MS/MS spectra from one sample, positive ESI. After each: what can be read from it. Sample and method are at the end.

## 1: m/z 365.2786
59.064 / 12, 81.071 / 5, 123.117 / 28 <C9H15+>, 156.103 / 3, 181.161 / 2, 194.153 / 4, 222.153 / 5, 226.180 / 20 <C13H24NO2+>, 243.098 / 4, 264.231 / 4, 292.227 / 100 <C18H30NO2+ loss of C3H7NO>, 323.207 / 3, 348.300 / 3.
ID: Best ion formula, uncertain: C21H37N2O3+. Estimated probability 0.72. RT 0.8 min.

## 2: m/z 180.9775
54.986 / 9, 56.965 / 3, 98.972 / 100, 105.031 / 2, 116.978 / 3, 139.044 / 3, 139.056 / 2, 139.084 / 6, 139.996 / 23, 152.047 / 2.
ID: Reads as inorganic or metal-containing ion. Estimated probability 0.80. RT 0.1 min.

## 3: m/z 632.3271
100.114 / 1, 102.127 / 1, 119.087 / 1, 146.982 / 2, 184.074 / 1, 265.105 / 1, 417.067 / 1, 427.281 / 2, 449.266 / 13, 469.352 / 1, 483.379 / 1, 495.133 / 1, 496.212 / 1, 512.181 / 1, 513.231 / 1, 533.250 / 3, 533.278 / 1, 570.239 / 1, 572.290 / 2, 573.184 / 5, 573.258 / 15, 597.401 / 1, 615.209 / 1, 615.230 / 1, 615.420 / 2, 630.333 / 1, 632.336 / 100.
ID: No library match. No formula scored well. Precursor loses C3H9N to 573.258. Fragments with one fitting formula: 119.087 C9H11+, 102.127 C6H16N+. RT 1.3 min.

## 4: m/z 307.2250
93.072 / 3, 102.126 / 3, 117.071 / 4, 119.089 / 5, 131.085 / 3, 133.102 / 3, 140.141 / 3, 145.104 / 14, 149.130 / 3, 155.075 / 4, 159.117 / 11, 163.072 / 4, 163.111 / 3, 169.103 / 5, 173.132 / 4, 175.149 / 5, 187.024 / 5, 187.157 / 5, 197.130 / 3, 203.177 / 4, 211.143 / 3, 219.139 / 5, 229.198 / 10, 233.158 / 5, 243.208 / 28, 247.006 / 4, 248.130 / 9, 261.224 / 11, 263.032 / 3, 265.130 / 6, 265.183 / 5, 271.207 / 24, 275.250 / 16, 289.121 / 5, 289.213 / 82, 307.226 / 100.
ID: Best ion formula, uncertain: C19H31O3+. RT 0.7 min.

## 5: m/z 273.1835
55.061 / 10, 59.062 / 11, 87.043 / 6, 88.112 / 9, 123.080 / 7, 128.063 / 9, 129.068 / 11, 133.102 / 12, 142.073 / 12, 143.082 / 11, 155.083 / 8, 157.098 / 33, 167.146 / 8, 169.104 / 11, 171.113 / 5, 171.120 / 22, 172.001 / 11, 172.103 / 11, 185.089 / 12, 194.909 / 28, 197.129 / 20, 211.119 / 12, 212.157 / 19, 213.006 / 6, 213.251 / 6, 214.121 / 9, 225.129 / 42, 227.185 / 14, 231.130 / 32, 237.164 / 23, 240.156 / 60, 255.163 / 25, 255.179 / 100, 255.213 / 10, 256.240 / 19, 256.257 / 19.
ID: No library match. No formula scored well. Precursor loses 2 H2O to 237.164. Fragments with one fitting formula: 133.102 C10H13+, 88.112 C5H14N+. RT 1.2 min.

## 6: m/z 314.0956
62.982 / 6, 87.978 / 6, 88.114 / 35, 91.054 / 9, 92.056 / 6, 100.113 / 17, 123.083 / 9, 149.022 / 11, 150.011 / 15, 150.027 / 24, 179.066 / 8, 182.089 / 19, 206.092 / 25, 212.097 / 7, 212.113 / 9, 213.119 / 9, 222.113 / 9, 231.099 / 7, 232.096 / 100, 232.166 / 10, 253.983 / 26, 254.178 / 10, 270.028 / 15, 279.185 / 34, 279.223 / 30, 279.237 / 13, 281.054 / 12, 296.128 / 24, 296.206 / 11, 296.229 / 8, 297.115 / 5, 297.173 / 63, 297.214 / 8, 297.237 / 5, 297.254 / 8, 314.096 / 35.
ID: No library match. No formula scored well. Fragments with one fitting formula: 100.113 C6H14N+, 91.054 C7H7+. RT 0.4 min.

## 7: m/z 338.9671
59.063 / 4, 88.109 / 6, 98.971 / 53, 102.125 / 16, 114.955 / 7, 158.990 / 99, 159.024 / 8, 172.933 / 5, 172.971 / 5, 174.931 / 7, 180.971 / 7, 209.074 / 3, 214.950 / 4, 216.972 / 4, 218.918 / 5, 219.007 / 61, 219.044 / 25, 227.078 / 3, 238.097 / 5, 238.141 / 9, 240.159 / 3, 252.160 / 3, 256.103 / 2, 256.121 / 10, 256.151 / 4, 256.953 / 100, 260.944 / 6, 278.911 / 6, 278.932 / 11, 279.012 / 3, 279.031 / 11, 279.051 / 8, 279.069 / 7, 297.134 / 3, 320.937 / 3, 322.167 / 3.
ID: Reads as inorganic or metal-containing ion. Estimated probability 0.80. RT 0.2 min.

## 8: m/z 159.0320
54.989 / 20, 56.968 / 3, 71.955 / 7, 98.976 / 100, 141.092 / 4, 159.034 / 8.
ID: Reads as inorganic or metal-containing ion. Estimated probability 0.80. RT 0.1 min.

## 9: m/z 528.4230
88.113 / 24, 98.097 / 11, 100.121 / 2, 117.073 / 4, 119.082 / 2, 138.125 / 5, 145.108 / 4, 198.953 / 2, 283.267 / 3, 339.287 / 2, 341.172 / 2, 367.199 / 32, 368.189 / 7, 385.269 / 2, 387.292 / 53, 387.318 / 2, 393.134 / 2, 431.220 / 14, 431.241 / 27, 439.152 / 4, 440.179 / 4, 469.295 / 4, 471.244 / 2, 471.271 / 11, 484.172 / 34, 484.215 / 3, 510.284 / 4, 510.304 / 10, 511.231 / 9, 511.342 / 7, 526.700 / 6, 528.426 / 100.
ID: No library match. No formula scored well. Fragments with one fitting formula: 145.108 C5H13N4O+, 98.097 C6H12N+, 88.113 C5H14N+. RT 1.5 min.

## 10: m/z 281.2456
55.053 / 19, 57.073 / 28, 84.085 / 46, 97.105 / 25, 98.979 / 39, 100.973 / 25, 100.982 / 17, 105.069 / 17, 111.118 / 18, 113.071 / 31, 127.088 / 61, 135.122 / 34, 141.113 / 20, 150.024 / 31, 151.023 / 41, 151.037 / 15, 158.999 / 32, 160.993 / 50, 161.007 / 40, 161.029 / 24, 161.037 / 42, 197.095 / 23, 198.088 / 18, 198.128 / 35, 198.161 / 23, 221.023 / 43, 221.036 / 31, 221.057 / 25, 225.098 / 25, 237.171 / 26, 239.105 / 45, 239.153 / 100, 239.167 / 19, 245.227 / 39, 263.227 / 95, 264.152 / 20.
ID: Best ion formula, uncertain: C18H33O2+. This scan alone may not settle the call. RT 1.0 min.

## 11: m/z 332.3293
59.060 / 1, 88.114 / 3, 91.054 / 4 <C7H7+>, 93.065 / 1, 98.983 / 1, 100.112 / 2 <C6H14N+>, 105.036 / 1, 117.069 / 3, 119.087 / 21 <C9H11+>, 130.087 / 1, 149.024 / 1, 149.061 / 8, 149.949 / 1, 151.027 / 2, 176.993 / 1, 205.104 / 1, 207.028 / 2, 207.096 / 1, 212.065 / 2, 212.237 / 7 <C14H30N+>, 214.252 / 2, 223.064 / 2, 241.177 / 1, 249.089 / 1, 271.938 / 1, 272.110 / 1, 290.149 / 1, 297.244 / 1, 314.928 / 1, 315.112 / 1, 315.160 / 7, 315.187 / 1, 315.208 / 2, 315.226 / 1, 315.240 / 4, 332.333 / 100 <C23H42N+ (precursor)>.
ID: [M]+ of C23H42N; a weak lead is dodecyl-[(4-ethylphenyl)methyl]-dimethylazanium, CCCCCCCCCCCC[N+](C)(C)Cc1ccc(CC)cc1 or something close to it. This scan alone may not settle the call. Estimated probability 0.54. RT 1.4 min.
Candidates for C23H42N [M]+, with the chance of each: 0.54 dodecyl-[(4-ethylphenyl)methyl]-dimethylazanium, CCCCCCCCCCCC[N+](C)(C)Cc1ccc(CC)cc1; 0.46 not listed

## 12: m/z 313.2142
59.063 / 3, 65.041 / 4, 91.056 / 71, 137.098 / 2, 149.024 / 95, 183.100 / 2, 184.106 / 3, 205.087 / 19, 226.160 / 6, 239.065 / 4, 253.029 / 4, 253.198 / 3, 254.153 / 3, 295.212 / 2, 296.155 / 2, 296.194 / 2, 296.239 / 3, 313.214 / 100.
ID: Best ion formula, uncertain: C19H30NaO2+. This ion alone may not settle the call. Some main peaks are unassigned, so the spectrum may be mixed. RT 1.4 min.

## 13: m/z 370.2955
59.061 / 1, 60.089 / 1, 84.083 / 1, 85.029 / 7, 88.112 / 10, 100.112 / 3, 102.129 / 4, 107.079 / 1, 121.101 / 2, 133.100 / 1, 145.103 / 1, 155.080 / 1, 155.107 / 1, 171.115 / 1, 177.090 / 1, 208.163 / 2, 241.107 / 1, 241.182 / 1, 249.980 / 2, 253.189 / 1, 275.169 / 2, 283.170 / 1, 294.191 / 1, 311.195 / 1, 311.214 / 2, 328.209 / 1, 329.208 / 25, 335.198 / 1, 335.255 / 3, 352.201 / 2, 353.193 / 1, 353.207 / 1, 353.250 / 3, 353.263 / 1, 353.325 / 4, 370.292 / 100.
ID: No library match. No formula scored well. Fragments with one fitting formula: 121.101 C9H13+, 100.112 C6H14N+, 88.112 C5H14N+, 85.029 C4H5O2+. RT 0.9 min.

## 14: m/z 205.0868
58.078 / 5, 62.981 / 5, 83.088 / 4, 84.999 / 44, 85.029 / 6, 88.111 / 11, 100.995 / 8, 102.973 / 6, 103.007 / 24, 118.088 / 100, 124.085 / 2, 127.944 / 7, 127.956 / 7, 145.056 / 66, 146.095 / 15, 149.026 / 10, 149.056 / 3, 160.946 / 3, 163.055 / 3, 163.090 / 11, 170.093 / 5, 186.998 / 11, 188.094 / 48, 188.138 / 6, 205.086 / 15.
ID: Best ion formula, uncertain: C12H13O3+. This spectrum alone may not be enough to confirm it. Some main peaks are unassigned, so the spectrum may be mixed. RT 0.1 min.

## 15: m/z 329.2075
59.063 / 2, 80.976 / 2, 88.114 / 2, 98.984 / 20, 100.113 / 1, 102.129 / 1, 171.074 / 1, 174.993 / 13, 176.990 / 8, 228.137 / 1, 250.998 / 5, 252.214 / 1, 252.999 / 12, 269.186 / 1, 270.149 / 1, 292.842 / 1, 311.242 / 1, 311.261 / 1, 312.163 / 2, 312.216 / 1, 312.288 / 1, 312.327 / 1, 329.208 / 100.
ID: Composition C19H30NaO3+; not identified further. This ion alone may not settle the call. RT 0.9 min.

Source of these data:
Organism or sample type: Mus musculus
This injection: enos background: +/+; genotype: db/m; health: control; material: retina
Study: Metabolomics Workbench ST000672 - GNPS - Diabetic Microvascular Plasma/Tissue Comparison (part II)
